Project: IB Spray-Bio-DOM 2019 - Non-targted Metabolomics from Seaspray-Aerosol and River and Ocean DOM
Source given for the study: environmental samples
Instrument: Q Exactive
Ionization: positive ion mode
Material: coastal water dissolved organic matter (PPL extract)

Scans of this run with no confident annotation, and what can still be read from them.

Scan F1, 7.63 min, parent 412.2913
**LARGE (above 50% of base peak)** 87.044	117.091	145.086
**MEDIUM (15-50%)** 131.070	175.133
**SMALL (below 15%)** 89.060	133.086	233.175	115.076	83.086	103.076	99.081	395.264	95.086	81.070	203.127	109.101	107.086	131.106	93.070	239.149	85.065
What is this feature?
Ion C19H42NO8+, likely [M+NH4]+ of C19H38O8; structure open.
Candidates for C19H38O8 [M+NH4]+, with the chance of each: CCCCOCCOCCOCCOCCOCCOCCC(=O)OCC, p=46%; CCC(C)COCCOCCOCCOCCOCCOCCC(=O)OC, p=4%; other, p=50%
Peak formulas, by exact mass: 395.264 C19H39O8+ loss of NH3; 239.149 C10H23O6+; 233.175 C12H25O4+; 203.127 C10H19O4+; 175.133 C9H19O3+; 145.086 C7H13O3+; 131.106 C7H15O2+; 131.070 C6H11O3+; 117.091 C6H13O2+; 115.076 C6H11O2+; 109.101 C8H13+; 107.086 C8H11+; 103.076 C5H11O2+; 99.081 C6H11O+; 95.086 C7H11+; 93.070 C7H9+; 89.060 C4H9O2+; 87.044 C4H7O2+; 83.086 C6H11+; 81.070 C6H9+

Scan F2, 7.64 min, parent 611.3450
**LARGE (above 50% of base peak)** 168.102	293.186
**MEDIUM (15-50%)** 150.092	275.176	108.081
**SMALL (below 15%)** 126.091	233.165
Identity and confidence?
Ranked ion formulas (unconfirmed): C33H47N4O7+, score 0.79. If right, neutral C33H46N4O7, [M+H]+. Assuming C33H47N4O7+: fragments: 293.186 C16H25N2O3+, 275.176 C16H23N2O2+, 233.165 C14H21N2O+, 168.102 C9H14NO2+, 150.092 C9H12NO+, 126.091 C7H12NO+, 108.081 C7H10N+. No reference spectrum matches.

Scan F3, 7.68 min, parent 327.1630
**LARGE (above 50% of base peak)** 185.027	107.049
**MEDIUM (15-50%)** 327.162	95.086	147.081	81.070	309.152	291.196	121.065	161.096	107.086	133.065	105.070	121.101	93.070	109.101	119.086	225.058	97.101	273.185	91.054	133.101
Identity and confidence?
Ion formula probably C17H27O4S+.
Peak formulas, by exact mass: 327.162 C17H27O4S+ precursor; 309.152 C17H25O3S+ loss of H2O; 225.058 C11H13O3S+; 185.027 C8H9O3S+; 161.096 C11H13O+; 147.081 C10H11O+; 133.065 C9H9O+; 121.101 C9H13+; 121.065 C8H9O+; 119.086 C9H11+; 109.101 C8H13+; 107.086 C8H11+; 107.049 C7H7O+; 105.070 C8H9+; 97.101 C7H13+; 95.086 C7H11+; 93.070 C7H9+; 91.054 C7H7+; 81.070 C6H9+

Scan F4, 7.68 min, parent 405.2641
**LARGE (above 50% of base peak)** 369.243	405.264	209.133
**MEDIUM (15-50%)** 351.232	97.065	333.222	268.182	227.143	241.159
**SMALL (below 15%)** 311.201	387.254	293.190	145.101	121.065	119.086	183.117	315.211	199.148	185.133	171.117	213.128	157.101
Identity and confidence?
[M+H]+ of C24H36O5; a weak lead is 7alpha,12alpha-dihydroxy-3-oxochol-4-en-24-oate, CC(CCC(=O)O)C1CCC2C3C(O)CC4=CC(=O)CCC4(C)C3CC(O)C12C or something close to it. Class: Steroids and steroid derivatives.
Candidates for C24H36O5 [M+H]+, with the chance of each: 7alpha,12alpha-dihydroxy-3-oxochol-4-en-24-oate, CC(CCC(=O)O)C1CCC2C3C(O)CC4=CC(=O)CCC4(C)C3CC(O)C12C, p=36%; 3alpha,12alpha-Dihydroxy-6-oxo-5beta-chol-7-en-24-oic Acid, CC(CCC(=O)O)C1CCC2C3=CC(=O)C4CC(O)CCC4(C)C3CC(O)C21C, p=12%; other, p=52%
Peak formulas, by exact mass: 405.264 C24H37O5+ precursor; 387.254 C24H35O4+ loss of H2O; 369.243 C24H33O3+ loss of 2 H2O; 351.232 C24H31O2+ loss of 3 H2O; 333.222 C24H29O+ loss of H8O4; 315.211 C24H27+ loss of H10O5; 311.201 C21H27O2+ loss of C3H10O3; 293.190 C21H25O+; 268.182 C19H24O+•; 241.159 C17H21O+; 227.143 C16H19O+; 213.128 C15H17O+; 209.133 C16H17+; 199.148 C15H19+; 185.133 C14H17+; 183.117 C14H15+; 171.117 C13H15+; 157.101 C12H13+; 145.101 C11H13+; 121.065 C8H9O+; 119.086 C9H11+; 97.065 C6H9O+

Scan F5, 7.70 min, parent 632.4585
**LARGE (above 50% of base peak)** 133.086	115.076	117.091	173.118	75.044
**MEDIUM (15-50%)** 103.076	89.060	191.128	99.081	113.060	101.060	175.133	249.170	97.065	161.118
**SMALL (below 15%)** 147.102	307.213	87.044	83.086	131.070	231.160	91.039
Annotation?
[M+NH4]+ of C30H62O12; a weak lead is CC(O)COC(C)COC(C)COC(COCC(C)OCC(C)OC(C)CO)COCC(C)OCC(C)OC(C)CO or something close to it.
Peak formulas, by exact mass: 307.213 C15H31O6+; 249.170 C12H25O5+; 231.160 C12H23O4+; 191.128 C9H19O4+; 175.133 C9H19O3+; 173.118 C9H17O3+; 161.118 C8H17O3+; 147.102 C7H15O3+; 131.070 C6H11O3+; 117.091 C6H13O2+; 115.076 C6H11O2+; 113.060 C6H9O2+; 103.076 C5H11O2+; 101.060 C5H9O2+; 99.081 C6H11O+; 97.065 C6H9O+; 91.039 C3H7O3+; 89.060 C4H9O2+; 87.044 C4H7O2+; 83.086 C6H11+; 75.044 C3H7O2+

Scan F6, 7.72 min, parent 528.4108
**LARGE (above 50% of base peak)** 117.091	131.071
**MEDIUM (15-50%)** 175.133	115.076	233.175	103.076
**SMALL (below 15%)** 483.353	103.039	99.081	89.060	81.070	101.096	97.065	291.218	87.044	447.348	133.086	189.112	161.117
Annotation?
Ion C26H58NO9+, likely [M+NH4]+ of C26H54O9; structure open.
Peak formulas, by exact mass: 483.353 C24H51O9+ loss of C2H7N; 233.175 C12H25O4+; 175.133 C9H19O3+; 131.071 C6H11O3+; 117.091 C6H13O2+; 115.076 C6H11O2+; 103.076 C5H11O2+; 103.039 C4H7O3+; 101.096 C6H13O+; 99.081 C6H11O+; 89.060 C4H9O2+; 81.070 C6H9+

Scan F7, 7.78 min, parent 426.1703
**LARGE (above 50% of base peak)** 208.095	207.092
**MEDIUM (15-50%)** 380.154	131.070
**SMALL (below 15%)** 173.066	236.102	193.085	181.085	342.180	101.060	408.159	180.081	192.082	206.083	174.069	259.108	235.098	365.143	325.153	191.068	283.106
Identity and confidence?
Fragments with one fitting formula: 131.070 C6H11O3+, 101.060 C5H9O2+. No formula scored well. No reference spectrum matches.

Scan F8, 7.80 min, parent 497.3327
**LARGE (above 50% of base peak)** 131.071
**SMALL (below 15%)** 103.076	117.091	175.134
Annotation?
Ion formula probably C24H49O10+.
Peak formulas, by exact mass: 131.071 C6H11O3+; 117.091 C6H13O2+; 103.076 C5H11O2+

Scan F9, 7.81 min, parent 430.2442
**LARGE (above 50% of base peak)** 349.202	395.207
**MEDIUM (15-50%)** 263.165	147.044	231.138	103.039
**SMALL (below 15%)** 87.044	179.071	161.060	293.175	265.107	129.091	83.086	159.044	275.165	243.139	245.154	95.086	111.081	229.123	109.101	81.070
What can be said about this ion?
Ion C21H36NO8+, likely [M+NH4]+ of C21H32O8; structure open.
Peak formulas, by exact mass: 395.207 C21H31O7+ loss of H2O + NH3; 349.202 C20H29O5+ loss of CH7NO3; 293.175 C17H25O4+; 263.165 C16H23O3+; 231.138 C15H19O2+; 229.123 C15H17O2+; 179.071 C10H11O3+; 161.060 C10H9O2+; 159.044 C10H7O2+; 147.044 C9H7O2+; 129.091 C7H13O2+; 111.081 C7H11O+; 109.101 C8H13+; 103.039 C4H7O3+; 95.086 C7H11+; 87.044 C4H7O2+; 83.086 C6H11+; 81.070 C6H9+

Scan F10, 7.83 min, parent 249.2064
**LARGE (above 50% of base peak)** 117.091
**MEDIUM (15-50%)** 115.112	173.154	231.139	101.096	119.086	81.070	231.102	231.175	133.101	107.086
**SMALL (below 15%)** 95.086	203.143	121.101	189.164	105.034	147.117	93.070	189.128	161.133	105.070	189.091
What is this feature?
Ion C13H29O4+, likely [M+H]+ of C13H28O4; structure open.
Peak formulas, by exact mass: 173.154 C10H21O2+ loss of C3H8O2; 161.133 C12H17+ loss of CH12O4; 147.117 C11H15+; 121.101 C9H13+; 119.086 C9H11+; 117.091 C6H13O2+; 115.112 C7H15O+; 107.086 C8H11+; 105.070 C8H9+; 101.096 C6H13O+; 95.086 C7H11+; 93.070 C7H9+; 81.070 C6H9+

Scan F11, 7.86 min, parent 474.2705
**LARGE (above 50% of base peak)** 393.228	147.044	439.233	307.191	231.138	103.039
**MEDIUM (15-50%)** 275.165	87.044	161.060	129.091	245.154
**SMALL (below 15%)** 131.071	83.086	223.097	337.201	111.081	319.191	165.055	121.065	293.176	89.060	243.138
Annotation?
Ion C23H40NO9+, likely [M+NH4]+ of C23H36O9; structure open.
Peak formulas, by exact mass: 439.233 C23H35O8+ loss of H2O + NH3; 393.228 C22H33O6+ loss of CH7NO3; 337.201 C19H29O5+; 307.191 C18H27O4+; 293.176 C17H25O4+; 245.154 C16H21O2+; 243.138 C16H19O2+; 231.138 C15H19O2+; 223.097 C12H15O4+; 165.055 C9H9O3+; 161.060 C10H9O2+; 147.044 C9H7O2+; 131.071 C6H11O3+; 129.091 C7H13O2+; 121.065 C8H9O+; 111.081 C7H11O+; 103.039 C4H7O3+; 89.060 C4H9O2+; 87.044 C4H7O2+; 83.086 C6H11+

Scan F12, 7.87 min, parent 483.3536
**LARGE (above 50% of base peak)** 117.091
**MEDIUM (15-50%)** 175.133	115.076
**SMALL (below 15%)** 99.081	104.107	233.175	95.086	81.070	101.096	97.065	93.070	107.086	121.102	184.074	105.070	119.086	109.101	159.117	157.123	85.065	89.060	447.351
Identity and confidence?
Likely PPG (8), CC(O)COC(C)COC(C)COC(C)COC(C)COC(C)COC(C)COC(C)CO or a close isomer (C24H50O9, [M+H]+). Class: Organooxygen compounds.
Candidates for C24H50O9 [M+H]+, with the chance of each: PPG (8), CC(O)COC(C)COC(C)COC(C)COC(C)COC(C)COC(C)COC(C)CO, p=32%; CC(O)COC(C)COC(C)COC(C)COCC(C)OCC(C)OCC(C)OCC(C)O, p=6%; other, p=62%
Peak formulas, by exact mass: 233.175 C12H25O4+; 175.133 C9H19O3+; 121.102 C9H13+; 119.086 C9H11+; 117.091 C6H13O2+; 115.076 C6H11O2+; 107.086 C8H11+; 105.070 C8H9+; 101.096 C6H13O+; 99.081 C6H11O+; 97.065 C6H9O+; 95.086 C7H11+; 93.070 C7H9+; 81.070 C6H9+

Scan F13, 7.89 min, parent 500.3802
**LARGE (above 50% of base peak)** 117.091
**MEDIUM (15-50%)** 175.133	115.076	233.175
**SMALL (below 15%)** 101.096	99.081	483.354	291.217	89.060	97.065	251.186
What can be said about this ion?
Likely PPG (8), CC(O)COC(C)COC(C)COC(C)COC(C)COC(C)COC(C)COC(C)CO (C24H50O9, [M+NH4]+).
Candidates for C24H50O9 [M+NH4]+, with the chance of each: PPG (8), CC(O)COC(C)COC(C)COC(C)COC(C)COC(C)COC(C)COC(C)CO, p=77%; OCCCOCCCOCCCOCCCOCCCOCCCOCCCOCCCO, p=5%; CC(O)COC(C)COC(C)COC(C)COCC(C)OCC(C)OCC(C)OCC(C)O, p=4%; other, p=14%
Peak formulas, by exact mass: 483.354 C24H51O9+ loss of NH3; 233.175 C12H25O4+; 175.133 C9H19O3+; 117.091 C6H13O2+; 115.076 C6H11O2+; 101.096 C6H13O+; 99.081 C6H11O+; 89.060 C4H9O2+

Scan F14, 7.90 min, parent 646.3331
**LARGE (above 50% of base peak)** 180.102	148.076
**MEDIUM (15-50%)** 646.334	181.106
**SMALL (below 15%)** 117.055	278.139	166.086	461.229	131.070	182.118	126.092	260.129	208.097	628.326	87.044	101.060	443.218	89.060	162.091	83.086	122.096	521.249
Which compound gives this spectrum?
Fragments with one fitting formula: 166.086 C9H12NO2+, 131.070 C6H11O3+, 126.092 C7H12NO+, 117.055 C5H9O3+, 101.060 C5H9O2+, 89.060 C4H9O2+, 87.044 C4H7O2+. Ranked ion formulas (unconfirmed): C33H48N3O10+, score 0.09. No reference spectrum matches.

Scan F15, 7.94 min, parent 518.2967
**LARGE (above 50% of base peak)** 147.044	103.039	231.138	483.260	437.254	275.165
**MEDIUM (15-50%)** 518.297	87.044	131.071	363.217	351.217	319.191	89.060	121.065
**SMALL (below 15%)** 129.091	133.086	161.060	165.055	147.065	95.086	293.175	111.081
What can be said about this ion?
Ion C25H44NO10+, likely [M+NH4]+ of C25H40O10; structure open.
Peak formulas, by exact mass: 518.297 C25H44NO10+ precursor; 483.260 C25H39O9+ loss of H2O + NH3; 437.254 C24H37O7+ loss of CH7NO3; 351.217 C20H31O5+; 293.175 C17H25O4+; 275.165 C17H23O3+; 231.138 C15H19O2+; 165.055 C9H9O3+; 161.060 C10H9O2+; 147.065 C6H11O4+; 147.044 C9H7O2+; 131.071 C6H11O3+; 129.091 C7H13O2+; 121.065 C8H9O+; 111.081 C7H11O+; 103.039 C4H7O3+; 95.086 C7H11+; 89.060 C4H9O2+; 87.044 C4H7O2+

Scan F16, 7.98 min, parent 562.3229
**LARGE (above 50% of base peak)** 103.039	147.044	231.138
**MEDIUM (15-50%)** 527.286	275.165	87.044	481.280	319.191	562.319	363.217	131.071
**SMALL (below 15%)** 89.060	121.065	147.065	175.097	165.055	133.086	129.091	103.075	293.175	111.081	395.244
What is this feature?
Ion C27H48NO11+, likely [M+NH4]+ of C27H44O11; structure open.
Peak formulas, by exact mass: 562.319 C27H48NO11+ precursor; 527.286 C27H43O10+ loss of H2O + NH3; 481.280 C26H41O8+ loss of CH7NO3; 395.244 C22H35O6+; 293.175 C17H25O4+; 275.165 C17H23O3+; 231.138 C15H19O2+; 175.097 C8H15O4+; 165.055 C9H9O3+; 147.065 C6H11O4+; 147.044 C9H7O2+; 131.071 C6H11O3+; 129.091 C7H13O2+; 121.065 C8H9O+; 111.081 C7H11O+; 103.075 C5H11O2+; 103.039 C4H7O3+; 89.060 C4H9O2+; 87.044 C4H7O2+

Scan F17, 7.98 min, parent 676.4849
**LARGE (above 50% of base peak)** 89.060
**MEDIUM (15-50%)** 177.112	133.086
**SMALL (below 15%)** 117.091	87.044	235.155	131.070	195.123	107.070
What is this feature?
Tentatively CCCCCCCCOCCOCCOCCOCCOCCOCCOCCOCCOCCOCCOCCOCCO (C32H66O13, [M+NH4]+).
Candidates for C32H66O13 [M+NH4]+, with the chance of each: CCCCCCCCOCCOCCOCCOCCOCCOCCOCCOCCOCCOCCOCCOCCO, p=69%; other, p=31%
Peak formulas, by exact mass: 235.155 C11H23O5+; 177.112 C8H17O4+; 131.070 C6H11O3+; 117.091 C6H13O2+; 89.060 C4H9O2+; 87.044 C4H7O2+

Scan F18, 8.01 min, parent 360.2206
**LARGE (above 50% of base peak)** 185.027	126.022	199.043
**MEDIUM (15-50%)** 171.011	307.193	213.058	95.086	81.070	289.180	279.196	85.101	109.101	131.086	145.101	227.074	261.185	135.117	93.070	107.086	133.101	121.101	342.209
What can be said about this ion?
Tentatively the lipid FA 16:2 amide of taurine (C18H33NO4S, [M+H]+).
Peak formulas, by exact mass: 279.196 C17H27O3+ loss of CH7NOS; 261.185 C17H25O2+ loss of CH9NO2S; 185.027 C8H9O3S+; 171.011 C7H7O3S+; 145.101 C11H13+; 135.117 C10H15+; 131.086 C10H11+; 126.022 C2H8NO3S+; 121.101 C9H13+; 109.101 C8H13+; 107.086 C8H11+; 95.086 C7H11+; 93.070 C7H9+; 85.101 C6H13+; 81.070 C6H9+

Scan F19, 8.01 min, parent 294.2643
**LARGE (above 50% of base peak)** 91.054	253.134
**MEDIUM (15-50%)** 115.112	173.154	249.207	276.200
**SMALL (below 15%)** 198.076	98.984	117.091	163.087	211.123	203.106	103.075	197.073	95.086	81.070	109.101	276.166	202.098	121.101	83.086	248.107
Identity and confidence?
Ion C15H36NO4+, likely [M+NH4]+ of C15H32O4; structure open. This scan alone may not settle the call.
Peak formulas, by exact mass: 249.207 C13H29O4+ loss of C2H7N; 121.101 C9H13+; 117.091 C6H13O2+; 115.112 C7H15O+; 109.101 C8H13+; 103.075 C5H11O2+; 95.086 C7H11+; 91.054 C7H7+; 83.086 C6H11+; 81.070 C6H9+

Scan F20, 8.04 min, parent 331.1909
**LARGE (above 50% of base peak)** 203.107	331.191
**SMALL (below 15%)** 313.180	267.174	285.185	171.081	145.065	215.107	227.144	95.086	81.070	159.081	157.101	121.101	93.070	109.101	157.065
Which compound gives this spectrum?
Likely 15-Hydroxy-7-oxodehydroabietic acid, CC(C)(O)c1ccc2c(c1)C(=O)CC1C(C)(C(=O)O)CCCC21C or a close isomer (C20H26O4, [M+H]+).
Candidates for C20H26O4 [M+H]+, with the chance of each: 15-Hydroxy-7-oxodehydroabietic acid, CC(C)(O)c1ccc2c(c1)C(=O)CC1C(C)(C(=O)O)CCCC21C, p=43%; C=C1C(=O)C23CCC4C(C)(C(=O)O)CCCC4(C)C2=CCC1(O)C3, p=4%; other, p=53%
Peak formulas, by exact mass: 331.191 C20H27O4+ precursor; 313.180 C20H25O3+ loss of H2O; 285.185 C19H25O2+ loss of CH2O2; 267.174 C19H23O+ loss of CH2O2 + H2O; 227.144 C16H19O+; 215.107 C14H15O2+; 203.107 C13H15O2+; 171.081 C12H11O+; 159.081 C11H11O+; 157.101 C12H13+; 145.065 C10H9O+; 95.086 C7H11+; 81.070 C6H9+

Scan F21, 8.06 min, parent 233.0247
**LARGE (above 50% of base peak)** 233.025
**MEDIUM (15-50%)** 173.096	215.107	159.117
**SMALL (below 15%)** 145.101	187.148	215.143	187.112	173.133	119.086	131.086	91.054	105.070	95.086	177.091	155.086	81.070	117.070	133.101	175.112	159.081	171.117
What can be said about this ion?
Fragments with one fitting formula: 81.070 C6H9+. No formula scored well. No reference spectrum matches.

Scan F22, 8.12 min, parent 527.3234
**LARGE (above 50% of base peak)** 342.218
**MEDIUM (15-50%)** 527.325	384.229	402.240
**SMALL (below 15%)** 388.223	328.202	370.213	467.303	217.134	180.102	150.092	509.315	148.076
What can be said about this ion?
Ranked ion formulas (unconfirmed): C29H43N4O5+, score 0.57. Assuming C29H43N4O5+: assigned ions: 467.303 C27H39N4O3+, 402.240 C22H32N3O4+, 388.223 C21H30N3O4+, 384.229 C22H30N3O3+, 370.213 C21H28N3O3+, 342.218 C20H28N3O2+, 328.202 C19H26N3O2+, 217.134 C13H17N2O+, 180.102 C10H14NO2+, 150.092 C9H12NO+. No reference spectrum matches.
